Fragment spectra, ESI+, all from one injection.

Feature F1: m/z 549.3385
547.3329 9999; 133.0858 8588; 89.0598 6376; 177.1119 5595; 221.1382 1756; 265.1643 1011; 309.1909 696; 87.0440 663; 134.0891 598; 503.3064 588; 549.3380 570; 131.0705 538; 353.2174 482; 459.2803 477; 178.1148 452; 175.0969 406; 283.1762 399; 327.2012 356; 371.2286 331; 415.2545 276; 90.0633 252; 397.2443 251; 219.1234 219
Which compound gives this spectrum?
Small ions: 131.0705 C6H11O3+, 89.0598 C4H9O2+, 87.0440 C4H7O2+. Often a marker: 89.0598 (polyethylene glycol unit); isomers are possible. Retention 2.9 min.

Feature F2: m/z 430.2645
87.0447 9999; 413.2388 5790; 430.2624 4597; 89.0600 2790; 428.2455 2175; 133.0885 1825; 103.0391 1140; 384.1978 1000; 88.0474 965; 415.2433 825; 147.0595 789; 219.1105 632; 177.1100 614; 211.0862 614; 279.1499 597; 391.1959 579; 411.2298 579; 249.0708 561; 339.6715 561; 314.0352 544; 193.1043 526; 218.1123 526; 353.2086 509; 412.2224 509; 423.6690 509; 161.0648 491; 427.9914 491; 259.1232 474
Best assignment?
Best ion formula, uncertain: C18H40NO10+. This ion alone may not settle the call. Retention 2.9 min.
Peaks: 87.0447 C4H7O2+; 89.0600 C4H9O2+; 103.0391 C4H7O3+; 413.2388 C18H37O10+; 430.2624 precursor

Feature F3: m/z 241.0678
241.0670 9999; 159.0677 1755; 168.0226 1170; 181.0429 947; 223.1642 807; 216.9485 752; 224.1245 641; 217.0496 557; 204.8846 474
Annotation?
Best ion formula, uncertain: C9H14NaO6+. Retention 2.9 min.

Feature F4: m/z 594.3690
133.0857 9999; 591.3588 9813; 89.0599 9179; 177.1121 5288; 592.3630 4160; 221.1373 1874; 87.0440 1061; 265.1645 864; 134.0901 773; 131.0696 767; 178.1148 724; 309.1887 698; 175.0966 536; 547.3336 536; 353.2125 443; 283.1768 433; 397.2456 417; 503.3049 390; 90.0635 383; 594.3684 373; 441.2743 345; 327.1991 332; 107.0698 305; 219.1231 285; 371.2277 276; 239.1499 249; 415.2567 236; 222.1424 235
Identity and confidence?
C25H56NO14+; most likely C25H52O14 as [M+NH4]+. No structure assigned. Likely class: Organooxygen compounds. Retention 3.0 min.
Peaks: 87.0440 C4H7O2+; 89.0599 C4H9O2+; 131.0696 C6H11O3+; 175.0966 C8H15O4+; 221.1373 C10H21O5+; 265.1645 C12H25O6+; 309.1887 C14H29O7+; 547.3336 C24H51O13+
Possible structures for C25H52O14 [M+NH4]+ (probability): OCCOCCOCCOCCOCCOCCOCCOCCOCCOCCOCCOCCOCO (in silico) (0.08); OCCOCCOCCOCCOCCOCCOCCOCCOCCOCCOCCOCC(O)CO (in silico) (0.05); something else (0.87)

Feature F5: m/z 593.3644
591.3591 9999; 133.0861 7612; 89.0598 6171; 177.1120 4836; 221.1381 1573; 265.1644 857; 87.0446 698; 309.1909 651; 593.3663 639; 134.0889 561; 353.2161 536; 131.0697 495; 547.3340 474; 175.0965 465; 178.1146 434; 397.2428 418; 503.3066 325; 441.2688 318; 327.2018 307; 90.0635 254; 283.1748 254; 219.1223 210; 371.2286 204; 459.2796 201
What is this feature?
Small ions: 89.0598 C4H9O2+, 87.0446 C4H7O2+. Often a marker: 89.0598 (polyethylene glycol unit); isomers are possible. Retention 3.0 min.

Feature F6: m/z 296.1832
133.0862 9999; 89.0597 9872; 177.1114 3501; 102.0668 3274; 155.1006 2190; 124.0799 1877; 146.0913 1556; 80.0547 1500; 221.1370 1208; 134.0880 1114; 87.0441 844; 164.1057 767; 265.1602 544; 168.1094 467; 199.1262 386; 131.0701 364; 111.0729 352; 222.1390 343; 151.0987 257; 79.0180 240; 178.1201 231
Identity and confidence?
Small ions: 146.0913 C5H12N3O2+, 89.0597 C4H9O2+, 87.0441 C4H7O2+. Often a marker: 89.0597 (polyethylene glycol unit); isomers are possible. Retention 3.0 min.

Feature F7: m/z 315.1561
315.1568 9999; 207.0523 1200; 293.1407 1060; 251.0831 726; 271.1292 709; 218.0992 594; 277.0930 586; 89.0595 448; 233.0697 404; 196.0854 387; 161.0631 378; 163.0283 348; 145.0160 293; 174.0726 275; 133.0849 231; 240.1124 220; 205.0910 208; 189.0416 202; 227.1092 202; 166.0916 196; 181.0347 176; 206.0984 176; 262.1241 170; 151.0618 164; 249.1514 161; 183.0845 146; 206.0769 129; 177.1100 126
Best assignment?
Small ions: 89.0595 C4H9O2+. Often a marker: 89.0595 (polyethylene glycol unit); isomers are possible. Retention 3.0 min.

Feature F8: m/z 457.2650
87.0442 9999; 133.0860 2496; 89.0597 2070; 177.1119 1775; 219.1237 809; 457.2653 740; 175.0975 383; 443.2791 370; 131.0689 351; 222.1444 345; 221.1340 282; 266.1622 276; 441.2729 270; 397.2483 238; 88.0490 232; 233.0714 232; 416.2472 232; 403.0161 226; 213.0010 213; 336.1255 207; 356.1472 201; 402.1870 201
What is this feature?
C20H41O11+; most likely C20H40O11 as [M+H]+. No structure assigned. Retention 3.0 min.
Peaks: 87.0442 C4H7O2+; 89.0597 C4H9O2+; 219.1237 C10H19O5+; 457.2653 precursor
Possible structures for C20H40O11 [M+H]+ (probability): CC(=O)OCCOCCOCCOCCOCCOCCOCCOCCOCCO (in silico) (0.19); something else (0.81)

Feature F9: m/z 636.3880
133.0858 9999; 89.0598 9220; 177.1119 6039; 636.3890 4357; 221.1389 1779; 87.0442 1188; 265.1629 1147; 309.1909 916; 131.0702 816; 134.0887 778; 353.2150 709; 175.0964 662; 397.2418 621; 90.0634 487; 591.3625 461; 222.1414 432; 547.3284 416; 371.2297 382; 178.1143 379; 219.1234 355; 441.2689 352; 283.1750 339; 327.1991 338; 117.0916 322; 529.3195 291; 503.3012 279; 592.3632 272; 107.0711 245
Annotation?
Small ions: 89.0598 C4H9O2+, 87.0442 C4H7O2+. Often a marker: 89.0598 (polyethylene glycol unit); isomers are possible. Ranked ion formulas (unconfirmed): C31H59NO10P+ 0.18. Retention 3.0 min.

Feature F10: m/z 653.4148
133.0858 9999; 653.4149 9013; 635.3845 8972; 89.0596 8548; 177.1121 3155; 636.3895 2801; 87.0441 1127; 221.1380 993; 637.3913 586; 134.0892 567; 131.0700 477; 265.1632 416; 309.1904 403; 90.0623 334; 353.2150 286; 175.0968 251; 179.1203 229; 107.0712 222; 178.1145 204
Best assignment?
Small ions: 89.0596 C4H9O2+, 87.0441 C4H7O2+. Often a marker: 89.0596 (polyethylene glycol unit); isomers are possible. Retention 3.0 min.

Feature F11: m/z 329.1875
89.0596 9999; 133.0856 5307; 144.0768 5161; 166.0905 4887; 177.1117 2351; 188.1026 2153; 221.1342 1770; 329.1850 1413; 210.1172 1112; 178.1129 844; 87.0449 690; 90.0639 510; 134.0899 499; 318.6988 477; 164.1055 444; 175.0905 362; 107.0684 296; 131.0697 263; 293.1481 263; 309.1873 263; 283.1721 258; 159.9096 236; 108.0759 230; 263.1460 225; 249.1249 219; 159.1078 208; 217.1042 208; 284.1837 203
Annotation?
Best ion formula, uncertain: C19H25N2O3+. This scan alone may not settle the call. Retention 3.1 min.
Peaks: 87.0449 C4H7O2+; 329.1850 precursor

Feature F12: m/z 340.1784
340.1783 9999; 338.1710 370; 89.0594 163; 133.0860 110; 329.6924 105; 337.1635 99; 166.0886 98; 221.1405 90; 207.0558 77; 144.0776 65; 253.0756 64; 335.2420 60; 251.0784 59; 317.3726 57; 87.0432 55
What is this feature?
Small ions: 89.0594 C4H9O2+, 87.0432 C4H7O2+. Often a marker: 89.0594 (polyethylene glycol unit); isomers are possible. Retention 3.1 min.

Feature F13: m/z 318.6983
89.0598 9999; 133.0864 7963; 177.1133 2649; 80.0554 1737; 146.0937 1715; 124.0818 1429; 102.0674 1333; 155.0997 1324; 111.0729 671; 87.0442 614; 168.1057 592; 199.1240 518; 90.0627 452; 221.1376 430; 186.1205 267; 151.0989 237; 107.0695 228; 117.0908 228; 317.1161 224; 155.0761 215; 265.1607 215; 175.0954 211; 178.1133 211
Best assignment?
Small ions: 89.0598 C4H9O2+, 87.0442 C4H7O2+. Often a marker: 89.0598 (polyethylene glycol unit); isomers are possible. Retention 3.1 min.

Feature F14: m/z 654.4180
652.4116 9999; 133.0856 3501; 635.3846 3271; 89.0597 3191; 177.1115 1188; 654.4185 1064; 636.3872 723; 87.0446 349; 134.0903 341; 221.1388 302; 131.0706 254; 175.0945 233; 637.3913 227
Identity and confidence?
[M+NH4]+ of C28H58O15; best candidate, uncertain: HO-PEG14-OH, OCCOCCOCCOCCOCCOCCOCCOCCOCCOCCOCCOCCOCCOCCO. What was isolated is the M+2 isotope of that ion. Retention 3.1 min.

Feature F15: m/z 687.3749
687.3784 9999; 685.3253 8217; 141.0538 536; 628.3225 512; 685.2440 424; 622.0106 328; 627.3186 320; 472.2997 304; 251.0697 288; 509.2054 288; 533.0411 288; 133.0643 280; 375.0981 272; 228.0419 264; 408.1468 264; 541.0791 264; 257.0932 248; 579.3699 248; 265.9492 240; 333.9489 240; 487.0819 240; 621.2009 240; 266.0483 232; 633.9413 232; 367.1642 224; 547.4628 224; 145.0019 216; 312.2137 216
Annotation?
Best ion formula, uncertain: C29H60NaO16+. This ion alone may not settle the call. Retention 3.1 min.

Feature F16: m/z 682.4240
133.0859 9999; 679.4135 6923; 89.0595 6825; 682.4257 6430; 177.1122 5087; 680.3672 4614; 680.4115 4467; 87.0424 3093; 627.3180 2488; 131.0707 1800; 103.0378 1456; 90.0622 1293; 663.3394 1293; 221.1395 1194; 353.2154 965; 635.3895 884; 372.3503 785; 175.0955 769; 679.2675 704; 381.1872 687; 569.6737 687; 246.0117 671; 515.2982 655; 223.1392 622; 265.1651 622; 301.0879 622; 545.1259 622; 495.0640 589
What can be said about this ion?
Small ions: 131.0707 C6H11O3+, 103.0378 C4H7O3+, 89.0595 C4H9O2+. Often a marker: 89.0595 (polyethylene glycol unit); isomers are possible. Retention 3.1 min.

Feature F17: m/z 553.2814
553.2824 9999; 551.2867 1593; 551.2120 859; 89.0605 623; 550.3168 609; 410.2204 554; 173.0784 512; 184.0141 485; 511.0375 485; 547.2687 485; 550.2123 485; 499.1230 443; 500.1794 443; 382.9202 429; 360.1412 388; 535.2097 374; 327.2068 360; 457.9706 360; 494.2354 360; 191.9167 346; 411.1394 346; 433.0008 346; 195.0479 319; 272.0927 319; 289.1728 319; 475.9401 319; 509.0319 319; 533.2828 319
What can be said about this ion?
Best ion formula, uncertain: C23H46NaO13+. This ion alone may not settle the call. Retention 3.1 min.

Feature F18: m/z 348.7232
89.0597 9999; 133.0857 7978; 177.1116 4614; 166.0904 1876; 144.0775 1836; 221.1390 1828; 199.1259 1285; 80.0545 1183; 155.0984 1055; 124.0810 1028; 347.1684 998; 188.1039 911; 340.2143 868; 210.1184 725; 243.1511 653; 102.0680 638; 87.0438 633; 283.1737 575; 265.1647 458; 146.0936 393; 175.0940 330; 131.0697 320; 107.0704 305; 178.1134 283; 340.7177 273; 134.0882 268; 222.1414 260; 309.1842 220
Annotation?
Small ions: 89.0597 C4H9O2+, 87.0438 C4H7O2+. Often a marker: 89.0597 (polyethylene glycol unit); isomers are possible. Retention 3.1 min.

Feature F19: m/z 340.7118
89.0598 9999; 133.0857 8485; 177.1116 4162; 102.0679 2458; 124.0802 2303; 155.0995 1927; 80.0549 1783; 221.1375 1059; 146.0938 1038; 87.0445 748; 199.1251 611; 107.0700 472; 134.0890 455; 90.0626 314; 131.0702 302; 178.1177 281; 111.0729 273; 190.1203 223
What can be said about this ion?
Small ions: 89.0598 C4H9O2+, 87.0445 C4H7O2+. Often a marker: 89.0598 (polyethylene glycol unit); isomers are possible. Retention 3.1 min.

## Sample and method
Organism or sample type: Homo sapiens
Instrument: maXis
Preparation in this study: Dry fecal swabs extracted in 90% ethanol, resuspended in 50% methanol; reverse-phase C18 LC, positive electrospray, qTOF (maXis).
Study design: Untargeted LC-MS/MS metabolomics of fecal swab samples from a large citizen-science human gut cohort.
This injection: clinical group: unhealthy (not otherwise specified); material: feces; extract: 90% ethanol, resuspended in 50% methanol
Project: AmericanGut3K dataset
Tags: Fecal
